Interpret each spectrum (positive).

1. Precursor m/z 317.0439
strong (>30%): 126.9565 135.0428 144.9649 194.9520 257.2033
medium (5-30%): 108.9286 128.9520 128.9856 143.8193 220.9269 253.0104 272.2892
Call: Likely inorganic or metal-containing ion. Confidence 0.65. tR 6.2 min.

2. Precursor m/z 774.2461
strong (>30%): 226.9535 249.1124 [C14H17O4+] 261.1605 270.1478 [C17H20NO2+] 277.1007 [C22H13+] 288.1570 295.1153 [C15H19O6+] 310.1648 [C16H24NO5+] 316.1548 [C18H22NO4+] 334.1628 [C18H24NO5+] 351.1713 [C26H23O+] 542.3440 600.3433 602.3649 662.3782 696.4924 713.4707 714.4869 715.4915 772.4966
medium (5-30%): 215.1443 [C15H19O+] 231.1043 251.1303 306.1664 374.1619 [C20H24NO6+] 430.2120 490.2286 [C22H36NO11+] 524.3452
Call: Best ion formula, uncertain: C33H44NO20+. Confidence 0.61. tR 8.4 min.

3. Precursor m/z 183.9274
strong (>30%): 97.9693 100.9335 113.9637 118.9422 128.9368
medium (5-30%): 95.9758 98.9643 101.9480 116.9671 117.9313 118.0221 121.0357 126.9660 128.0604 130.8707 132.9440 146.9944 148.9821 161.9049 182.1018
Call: Likely inorganic or metal-containing ion. Confidence 0.65. tR 9.7 min.

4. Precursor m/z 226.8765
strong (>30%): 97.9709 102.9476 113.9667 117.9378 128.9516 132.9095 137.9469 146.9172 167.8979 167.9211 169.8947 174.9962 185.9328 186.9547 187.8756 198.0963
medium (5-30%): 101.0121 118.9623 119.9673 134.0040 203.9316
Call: Likely inorganic or metal-containing ion. Confidence 0.65. tR 9.6 min.

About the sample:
Mass spectrometer: maXis
Material: 2-(2-Methoxy-phenyl)-5-oxo-tetrahydro-furan-3-carboyl-lupinine
Method: Bruker maXis qTOF, C18, positive ESI, data-dependent MS/MS
Run type: standard
Extract: methanol
Data set: Pretwick Phytochemical Library (NIH)
